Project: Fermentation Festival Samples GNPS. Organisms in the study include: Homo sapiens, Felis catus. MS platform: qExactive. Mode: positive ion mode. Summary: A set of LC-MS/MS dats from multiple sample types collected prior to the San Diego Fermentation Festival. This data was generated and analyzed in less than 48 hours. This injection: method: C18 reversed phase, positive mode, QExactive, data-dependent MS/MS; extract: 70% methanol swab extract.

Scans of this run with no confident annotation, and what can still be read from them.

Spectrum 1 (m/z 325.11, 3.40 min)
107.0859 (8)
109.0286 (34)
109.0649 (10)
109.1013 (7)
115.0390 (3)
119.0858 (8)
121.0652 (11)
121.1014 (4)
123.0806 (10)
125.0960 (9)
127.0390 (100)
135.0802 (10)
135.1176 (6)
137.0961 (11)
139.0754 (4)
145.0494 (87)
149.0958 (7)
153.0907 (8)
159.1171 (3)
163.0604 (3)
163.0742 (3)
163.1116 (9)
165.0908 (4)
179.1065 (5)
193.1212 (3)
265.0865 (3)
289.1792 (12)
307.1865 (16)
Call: Small ions: 137.0961 C9H13O+, 127.0390 C6H7O3+, 109.0286 C6H5O2+. Formula: undetermined. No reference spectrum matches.

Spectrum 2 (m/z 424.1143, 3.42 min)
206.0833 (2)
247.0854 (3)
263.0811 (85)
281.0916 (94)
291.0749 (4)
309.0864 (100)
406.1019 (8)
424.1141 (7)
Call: Formula: undetermined. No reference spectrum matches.

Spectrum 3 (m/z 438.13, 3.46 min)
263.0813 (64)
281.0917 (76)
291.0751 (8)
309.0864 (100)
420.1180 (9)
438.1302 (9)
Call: Formula: undetermined. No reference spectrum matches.

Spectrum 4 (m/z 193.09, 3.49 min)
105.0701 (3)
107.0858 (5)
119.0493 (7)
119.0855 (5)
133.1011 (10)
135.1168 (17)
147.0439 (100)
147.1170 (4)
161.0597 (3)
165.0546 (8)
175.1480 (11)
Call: Small ions: 133.1011 C10H13+. Formula: undetermined. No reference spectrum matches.

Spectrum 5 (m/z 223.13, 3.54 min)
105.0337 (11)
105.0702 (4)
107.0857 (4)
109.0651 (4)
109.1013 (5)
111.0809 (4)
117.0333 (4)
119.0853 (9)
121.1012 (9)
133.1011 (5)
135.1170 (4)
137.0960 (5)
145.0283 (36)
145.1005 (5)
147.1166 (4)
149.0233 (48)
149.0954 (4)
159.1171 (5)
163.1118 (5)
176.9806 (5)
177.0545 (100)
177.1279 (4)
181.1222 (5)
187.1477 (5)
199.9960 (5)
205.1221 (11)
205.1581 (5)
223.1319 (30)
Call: Small ions: 109.1013 C8H13+. Formula: undetermined. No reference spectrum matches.

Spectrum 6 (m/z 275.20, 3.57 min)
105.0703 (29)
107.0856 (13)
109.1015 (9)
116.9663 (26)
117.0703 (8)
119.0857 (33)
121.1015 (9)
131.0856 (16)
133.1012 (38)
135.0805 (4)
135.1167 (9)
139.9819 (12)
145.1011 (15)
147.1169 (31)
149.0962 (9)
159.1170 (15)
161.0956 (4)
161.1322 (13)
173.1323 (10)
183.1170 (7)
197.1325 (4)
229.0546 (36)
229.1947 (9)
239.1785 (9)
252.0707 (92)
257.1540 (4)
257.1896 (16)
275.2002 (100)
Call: Small ions: 147.1169 C11H15+, 133.1012 C10H13+, 119.0857 C9H11+. Formula: undetermined. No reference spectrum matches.

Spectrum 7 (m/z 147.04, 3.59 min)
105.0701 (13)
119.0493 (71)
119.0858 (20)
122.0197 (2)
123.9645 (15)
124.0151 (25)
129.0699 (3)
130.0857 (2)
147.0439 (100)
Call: Formula: undetermined. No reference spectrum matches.

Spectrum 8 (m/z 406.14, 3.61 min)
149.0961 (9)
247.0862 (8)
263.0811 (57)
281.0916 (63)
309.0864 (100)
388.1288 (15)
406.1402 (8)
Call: Small ions: 149.0961 C10H13O+. Formula: undetermined. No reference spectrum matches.

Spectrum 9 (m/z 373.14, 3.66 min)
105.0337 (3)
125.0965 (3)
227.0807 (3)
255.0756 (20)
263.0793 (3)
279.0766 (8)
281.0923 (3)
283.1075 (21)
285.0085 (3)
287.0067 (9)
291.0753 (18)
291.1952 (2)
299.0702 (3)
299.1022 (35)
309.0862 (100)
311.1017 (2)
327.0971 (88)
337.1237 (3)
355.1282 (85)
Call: Formula: undetermined. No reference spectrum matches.

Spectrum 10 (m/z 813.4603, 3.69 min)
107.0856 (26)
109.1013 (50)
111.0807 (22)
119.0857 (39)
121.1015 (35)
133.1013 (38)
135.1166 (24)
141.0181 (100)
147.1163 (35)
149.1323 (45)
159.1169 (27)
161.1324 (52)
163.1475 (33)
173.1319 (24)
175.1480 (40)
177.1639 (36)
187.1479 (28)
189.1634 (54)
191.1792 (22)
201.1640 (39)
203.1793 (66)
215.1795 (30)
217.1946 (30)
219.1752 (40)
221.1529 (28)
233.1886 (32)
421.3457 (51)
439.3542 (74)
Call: Small ions: 161.1324 C12H17+, 149.1323 C11H17+, 109.1013 C8H13+. Formula: undetermined. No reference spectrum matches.

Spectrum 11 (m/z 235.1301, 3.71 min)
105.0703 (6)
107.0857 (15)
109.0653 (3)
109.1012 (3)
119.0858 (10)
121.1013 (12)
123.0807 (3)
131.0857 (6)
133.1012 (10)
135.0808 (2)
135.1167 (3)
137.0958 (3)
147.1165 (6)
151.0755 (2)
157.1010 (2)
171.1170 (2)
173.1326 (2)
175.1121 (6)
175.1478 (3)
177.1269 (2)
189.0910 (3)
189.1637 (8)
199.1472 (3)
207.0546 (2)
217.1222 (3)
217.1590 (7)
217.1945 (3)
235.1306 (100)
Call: Small ions: 135.1167 C10H15+, 109.1012 C8H13+, 107.0857 C8H11+. Formula: undetermined. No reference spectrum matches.

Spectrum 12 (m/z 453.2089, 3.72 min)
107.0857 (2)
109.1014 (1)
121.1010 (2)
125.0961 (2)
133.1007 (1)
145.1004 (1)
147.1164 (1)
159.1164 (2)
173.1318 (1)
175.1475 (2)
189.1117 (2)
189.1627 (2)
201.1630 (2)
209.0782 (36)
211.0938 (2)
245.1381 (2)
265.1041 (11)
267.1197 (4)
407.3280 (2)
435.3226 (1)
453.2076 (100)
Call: Small ions: 159.1164 C12H15+, 125.0961 C8H13O+, 107.0857 C8H11+. Formula: undetermined. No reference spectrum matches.

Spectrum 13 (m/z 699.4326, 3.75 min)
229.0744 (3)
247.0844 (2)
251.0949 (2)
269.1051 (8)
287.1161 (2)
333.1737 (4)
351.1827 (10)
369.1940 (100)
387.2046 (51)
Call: Formula: undetermined. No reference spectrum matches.

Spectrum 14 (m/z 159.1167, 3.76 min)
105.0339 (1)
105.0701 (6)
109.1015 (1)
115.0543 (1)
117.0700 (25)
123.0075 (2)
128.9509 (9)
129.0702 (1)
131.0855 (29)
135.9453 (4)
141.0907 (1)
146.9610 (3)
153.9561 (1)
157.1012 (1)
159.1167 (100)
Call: Small ions: 131.0855 C10H11+, 117.0700 C9H9+, 105.0701 C8H9+. Formula: undetermined. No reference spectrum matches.

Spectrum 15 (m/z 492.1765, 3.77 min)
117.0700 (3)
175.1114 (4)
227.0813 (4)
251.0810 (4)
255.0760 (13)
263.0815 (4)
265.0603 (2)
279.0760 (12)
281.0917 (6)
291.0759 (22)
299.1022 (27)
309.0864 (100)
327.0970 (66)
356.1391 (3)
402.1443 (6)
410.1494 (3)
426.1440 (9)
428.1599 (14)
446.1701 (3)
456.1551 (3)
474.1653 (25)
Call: Formula: undetermined. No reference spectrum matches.
